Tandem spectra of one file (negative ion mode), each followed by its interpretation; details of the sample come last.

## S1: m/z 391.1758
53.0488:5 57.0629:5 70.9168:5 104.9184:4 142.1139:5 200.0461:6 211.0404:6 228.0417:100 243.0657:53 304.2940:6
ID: The ion is C21H27O7-.

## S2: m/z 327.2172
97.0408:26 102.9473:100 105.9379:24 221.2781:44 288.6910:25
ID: Ion formula probably C18H31O5-. This scan alone may not settle the call. Much of the strong signal is not assigned to this ion.

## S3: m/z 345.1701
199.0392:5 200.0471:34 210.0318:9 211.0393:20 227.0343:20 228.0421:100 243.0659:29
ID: Tentatively COc1cc(C(c2ccc(O)c(OC)c2)C(C)C(C)CO)ccc1O (C20H26O5, [M-H]-). (p = 0.63).
Assigned peaks: 243.0659 = C14H11O4- (loss of C6H14O); 228.0421 = C13H8O4-•; 200.0471 = C12H8O3-•; 199.0392 = C12H7O3- (loss of C8H18O2)
Possible structures for C20H26O5 [M-H]- (probability): COc1cc(C(c2ccc(O)c(OC)c2)C(C)C(C)CO)ccc1O 0.63; COc1cc(C(c2ccc(O)c(OC)c2)C(CO)C(C)C)ccc1O 0.04; other 0.33

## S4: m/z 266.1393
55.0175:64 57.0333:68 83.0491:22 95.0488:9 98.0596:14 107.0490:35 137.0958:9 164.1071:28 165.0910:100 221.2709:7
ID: Ion C14H20NO4-, likely [M-H]- of C14H21NO4; structure open.

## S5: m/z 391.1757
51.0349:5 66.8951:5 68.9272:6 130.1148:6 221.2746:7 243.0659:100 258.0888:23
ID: The ion is C21H27O7-. This scan alone may not settle the call. (p = 0.98).
Assigned peaks: 258.0888 = C15H14O4-•; 243.0659 = C14H11O4- (loss of C7H16O3)

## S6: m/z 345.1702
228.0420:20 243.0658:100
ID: Ion formula probably C20H25O5-. (p = 0.80).
Assigned peaks: 243.0658 = C14H11O4- (loss of C6H14O); 228.0420 = C13H8O4-•
Possible structures for C20H26O5 [M-H]- (probability): COc1cc(C(c2ccc(O)c(OC)c2)C(C)C(C)CO)ccc1O 0.42; CCCCOc1ccc2c(C)c(CCC(=O)OCC)c(=O)oc2c1C 0.03; other 0.55

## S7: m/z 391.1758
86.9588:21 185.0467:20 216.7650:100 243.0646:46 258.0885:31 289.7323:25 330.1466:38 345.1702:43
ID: Ion formula probably C21H27O7-.

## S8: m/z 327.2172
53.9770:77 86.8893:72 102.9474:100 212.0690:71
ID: The ion is C18H31O5-. This scan alone may not settle the call. Much of the strong signal is not assigned to this ion.

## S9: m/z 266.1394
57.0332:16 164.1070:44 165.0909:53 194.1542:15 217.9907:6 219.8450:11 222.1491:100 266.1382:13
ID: Ion C14H20NO4-, likely [M-H]- of C14H21NO4; structure open.

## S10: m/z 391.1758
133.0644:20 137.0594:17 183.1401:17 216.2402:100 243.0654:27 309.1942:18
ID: The ion is C21H27O7-. This scan alone may not settle the call. Much of the strong signal is not assigned to this ion.

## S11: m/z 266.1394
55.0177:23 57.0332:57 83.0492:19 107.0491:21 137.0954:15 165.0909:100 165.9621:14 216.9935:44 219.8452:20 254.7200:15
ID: Ion C14H20NO4-, likely [M-H]- of C14H21NO4; structure open.

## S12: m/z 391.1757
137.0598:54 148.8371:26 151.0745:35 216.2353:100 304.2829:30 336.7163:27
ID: Ion formula probably C21H27O7-. Much of the strong signal is not assigned to this ion.

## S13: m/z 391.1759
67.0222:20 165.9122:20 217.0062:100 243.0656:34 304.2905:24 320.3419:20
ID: The ion is C21H27O7-. This scan alone may not settle the call. Much of the strong signal is not assigned to this ion.

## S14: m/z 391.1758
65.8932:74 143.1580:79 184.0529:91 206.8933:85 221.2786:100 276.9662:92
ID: The ion is C21H27O7-. This scan alone may not settle the call. Much of the strong signal is not assigned to this ion.

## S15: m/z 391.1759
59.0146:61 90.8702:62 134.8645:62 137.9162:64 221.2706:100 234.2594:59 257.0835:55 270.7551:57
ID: The ion is C21H27O7-. This scan alone may not settle the call. Much of the strong signal is not assigned to this ion.
